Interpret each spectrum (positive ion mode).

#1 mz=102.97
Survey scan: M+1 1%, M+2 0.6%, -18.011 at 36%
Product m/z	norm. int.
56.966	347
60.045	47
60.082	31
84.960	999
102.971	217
Reads as inorganic or metal-containing ion. RT 339 s. Energy setting: 30.

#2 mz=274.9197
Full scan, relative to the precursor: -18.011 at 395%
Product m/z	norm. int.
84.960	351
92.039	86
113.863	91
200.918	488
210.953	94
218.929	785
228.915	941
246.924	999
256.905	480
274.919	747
Reads as inorganic or metal-containing ion. RT 339 s. Energy setting: 30.

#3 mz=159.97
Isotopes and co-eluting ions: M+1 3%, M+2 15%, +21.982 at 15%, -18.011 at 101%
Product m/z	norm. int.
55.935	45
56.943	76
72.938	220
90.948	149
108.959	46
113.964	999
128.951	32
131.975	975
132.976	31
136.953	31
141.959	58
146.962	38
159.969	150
Reads as inorganic or metal-containing ion. RT 339 s. Energy setting: 30.

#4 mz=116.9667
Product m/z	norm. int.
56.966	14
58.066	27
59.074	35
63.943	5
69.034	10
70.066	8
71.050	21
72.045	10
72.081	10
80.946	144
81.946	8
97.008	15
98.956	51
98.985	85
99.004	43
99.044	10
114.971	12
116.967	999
Unassigned. RT 339 s. Energy setting: 30.

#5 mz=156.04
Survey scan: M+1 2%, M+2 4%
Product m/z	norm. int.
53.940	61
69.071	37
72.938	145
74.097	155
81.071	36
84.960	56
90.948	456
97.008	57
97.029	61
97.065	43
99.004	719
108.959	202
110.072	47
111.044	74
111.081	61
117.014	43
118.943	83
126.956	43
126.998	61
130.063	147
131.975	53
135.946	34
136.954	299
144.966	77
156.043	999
Unknown. RT 340 s. Energy setting: 30.

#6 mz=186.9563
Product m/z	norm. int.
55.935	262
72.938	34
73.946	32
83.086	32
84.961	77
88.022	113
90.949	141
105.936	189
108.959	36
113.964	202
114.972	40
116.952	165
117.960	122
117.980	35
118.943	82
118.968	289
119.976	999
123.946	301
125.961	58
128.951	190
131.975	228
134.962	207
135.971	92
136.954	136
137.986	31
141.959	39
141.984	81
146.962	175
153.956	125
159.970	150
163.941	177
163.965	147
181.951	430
Reads as inorganic or metal-containing ion. RT 340 s. Energy setting: 30.

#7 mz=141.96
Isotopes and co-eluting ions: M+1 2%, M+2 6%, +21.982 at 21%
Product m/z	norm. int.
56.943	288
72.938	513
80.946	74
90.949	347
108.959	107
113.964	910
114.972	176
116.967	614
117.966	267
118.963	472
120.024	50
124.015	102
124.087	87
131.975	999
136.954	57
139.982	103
Reads as inorganic or metal-containing ion. RT 340 s. Energy setting: 30.

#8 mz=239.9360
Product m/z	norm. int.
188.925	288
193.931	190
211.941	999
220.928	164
Reads as inorganic or metal-containing ion. RT 341 s. Energy setting: 30.

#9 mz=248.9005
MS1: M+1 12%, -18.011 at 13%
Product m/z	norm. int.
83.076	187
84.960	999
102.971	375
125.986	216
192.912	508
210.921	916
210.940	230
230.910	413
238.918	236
Reads as inorganic or metal-containing ion. RT 341 s. Energy setting: 30.

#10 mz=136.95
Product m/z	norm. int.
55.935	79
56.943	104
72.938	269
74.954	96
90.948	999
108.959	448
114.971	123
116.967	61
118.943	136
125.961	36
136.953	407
Reads as inorganic or metal-containing ion. RT 341 s. Energy setting: 30.

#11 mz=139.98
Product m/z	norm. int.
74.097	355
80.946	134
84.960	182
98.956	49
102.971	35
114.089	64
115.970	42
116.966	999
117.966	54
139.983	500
Reads as inorganic or metal-containing ion. The spectrum may be mixed. RT 342 s. Energy setting: 30.

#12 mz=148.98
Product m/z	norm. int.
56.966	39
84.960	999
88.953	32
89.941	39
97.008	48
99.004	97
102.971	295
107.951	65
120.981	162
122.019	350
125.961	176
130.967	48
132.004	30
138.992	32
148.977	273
Reads as inorganic or metal-containing ion. RT 342 s. Energy setting: 30.

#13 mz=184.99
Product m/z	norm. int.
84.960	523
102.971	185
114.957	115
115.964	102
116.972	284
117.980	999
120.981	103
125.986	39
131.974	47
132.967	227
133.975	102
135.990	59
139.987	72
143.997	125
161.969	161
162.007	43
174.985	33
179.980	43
Reads as inorganic or metal-containing ion. RT 342 s. Energy setting: 30.

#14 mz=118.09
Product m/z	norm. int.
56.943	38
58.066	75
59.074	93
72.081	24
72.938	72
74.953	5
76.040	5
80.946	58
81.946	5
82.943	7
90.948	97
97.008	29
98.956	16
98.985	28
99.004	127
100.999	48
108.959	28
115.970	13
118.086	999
No confident match or formula. RT 342 s. Energy setting: 30.

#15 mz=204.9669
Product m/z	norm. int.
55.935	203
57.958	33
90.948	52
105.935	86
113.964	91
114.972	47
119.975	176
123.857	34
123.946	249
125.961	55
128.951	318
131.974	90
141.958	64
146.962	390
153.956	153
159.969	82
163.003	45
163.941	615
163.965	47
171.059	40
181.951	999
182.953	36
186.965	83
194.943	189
Reads as inorganic or metal-containing ion. The spectrum may be mixed. RT 343 s. Energy setting: 30.

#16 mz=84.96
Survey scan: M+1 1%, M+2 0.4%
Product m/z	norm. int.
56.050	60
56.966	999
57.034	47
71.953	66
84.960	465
No confident match or formula. RT 343 s. Energy setting: 30.

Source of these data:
Organism or sample type: Zea mays
Acquired on: Thermo Q Exactive Orbitrap
Method: positive mode
Treatment: control temperature (normal day / normal night)
Time: 16 days after pollination
Material: Maize kernel
This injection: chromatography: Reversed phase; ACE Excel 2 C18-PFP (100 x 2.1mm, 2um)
Project: 2014 Biotron Experiment Metabolites
